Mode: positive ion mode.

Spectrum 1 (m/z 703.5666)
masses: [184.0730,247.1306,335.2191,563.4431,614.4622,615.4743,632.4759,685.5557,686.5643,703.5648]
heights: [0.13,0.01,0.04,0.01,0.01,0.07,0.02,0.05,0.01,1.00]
Losses from the precursor: H2O to 685.5557. Ranked ion formulas (unconfirmed): C45H76NaO4+ (95% of fragment height). Eluted at 722 s.

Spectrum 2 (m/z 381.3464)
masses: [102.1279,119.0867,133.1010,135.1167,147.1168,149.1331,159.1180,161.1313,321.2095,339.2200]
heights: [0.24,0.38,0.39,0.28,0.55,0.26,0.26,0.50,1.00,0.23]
Low-mass fragments fit 159.1180 C12H15+, 149.1331 C11H17+, 147.1168 C11H15+, 135.1167 C10H15+, 133.1010 C10H13+, 119.0867 C9H11+, 102.1279 C6H16N+. Eluted at 654 s.

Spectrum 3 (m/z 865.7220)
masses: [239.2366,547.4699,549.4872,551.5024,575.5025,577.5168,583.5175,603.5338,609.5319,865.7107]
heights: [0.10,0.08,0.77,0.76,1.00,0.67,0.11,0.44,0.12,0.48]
Best ion formula, uncertain: C54H98NaO6+. Eluted at 622 s.
Peaks: 239.2366 C16H31O+

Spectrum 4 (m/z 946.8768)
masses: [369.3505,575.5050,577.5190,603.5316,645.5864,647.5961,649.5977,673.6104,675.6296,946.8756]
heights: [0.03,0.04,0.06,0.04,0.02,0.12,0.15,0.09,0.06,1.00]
The ion is C60H116NO6+. Class: Glycerolipids. A better scan would help confirm this. Confidence 0.95. Eluted at 675 s.
Peaks: 369.3505 C27H45+; 575.5050 C37H67O4+; 577.5190 C37H69O4+; 603.5316 C39H71O4+; 645.5864 C42H77O4+; 647.5961 C42H79O4+; 673.6104 C44H81O4+; 675.6296 C44H83O4+; 946.8756 C60H116NO6+ precursor

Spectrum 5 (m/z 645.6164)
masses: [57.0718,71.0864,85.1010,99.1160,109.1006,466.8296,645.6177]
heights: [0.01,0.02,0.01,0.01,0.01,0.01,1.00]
Low-mass fragments fit 99.1160 C7H15+, 85.1010 C6H13+, 71.0864 C5H11+. Eluted at 677 s.

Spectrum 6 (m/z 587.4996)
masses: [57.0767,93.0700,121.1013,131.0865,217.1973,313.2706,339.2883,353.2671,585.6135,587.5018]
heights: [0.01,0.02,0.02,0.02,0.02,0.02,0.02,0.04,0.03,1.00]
Low-mass fragments fit 131.0865 C10H11+, 121.1013 C9H13+, 93.0700 C7H9+. Eluted at 585 s.

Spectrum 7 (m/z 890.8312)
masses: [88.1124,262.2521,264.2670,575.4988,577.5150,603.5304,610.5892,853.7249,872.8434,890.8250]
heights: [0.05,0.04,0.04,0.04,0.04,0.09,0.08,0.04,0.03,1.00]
Low-mass fragments fit 88.1124 C5H14N+. Eluted at 604 s.

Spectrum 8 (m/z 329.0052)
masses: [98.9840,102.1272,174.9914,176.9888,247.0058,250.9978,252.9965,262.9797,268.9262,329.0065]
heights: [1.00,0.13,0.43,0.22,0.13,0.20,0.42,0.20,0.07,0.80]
Low-mass fragments fit 102.1272 C6H16N+. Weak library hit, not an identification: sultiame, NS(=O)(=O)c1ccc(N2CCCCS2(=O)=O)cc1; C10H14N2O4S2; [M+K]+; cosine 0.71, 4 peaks. Eluted at 737 s.

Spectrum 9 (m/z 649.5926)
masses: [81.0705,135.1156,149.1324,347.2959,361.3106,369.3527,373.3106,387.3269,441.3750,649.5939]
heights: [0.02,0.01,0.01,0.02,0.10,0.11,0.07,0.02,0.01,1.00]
Tentatively the lipid CE 18:2 (C45H76O2, [M+H]+). Confidence 0.55. Eluted at 641 s.
Peaks: 81.0705 C6H9+; 135.1156 C10H15+; 149.1324 C11H17+; 347.2959 C23H39O2+; 361.3106 C24H41O2+; 369.3527 C27H45+; 373.3106 C25H41O2+; 387.3269 C26H43O2+; 441.3750 C30H49O2+; 649.5939 C45H77O2+ precursor

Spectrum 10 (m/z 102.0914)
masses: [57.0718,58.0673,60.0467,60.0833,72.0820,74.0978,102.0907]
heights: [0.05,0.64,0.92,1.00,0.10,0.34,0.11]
Best ion formula, uncertain: C5H12NO+. Some main peaks are unassigned, so the spectrum may be mixed. Eluted at 726 s.

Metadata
Preparation in this study: Serum lipid extraction.
Run type: pooled QC
Method: LC-QTOF positive mode
Study: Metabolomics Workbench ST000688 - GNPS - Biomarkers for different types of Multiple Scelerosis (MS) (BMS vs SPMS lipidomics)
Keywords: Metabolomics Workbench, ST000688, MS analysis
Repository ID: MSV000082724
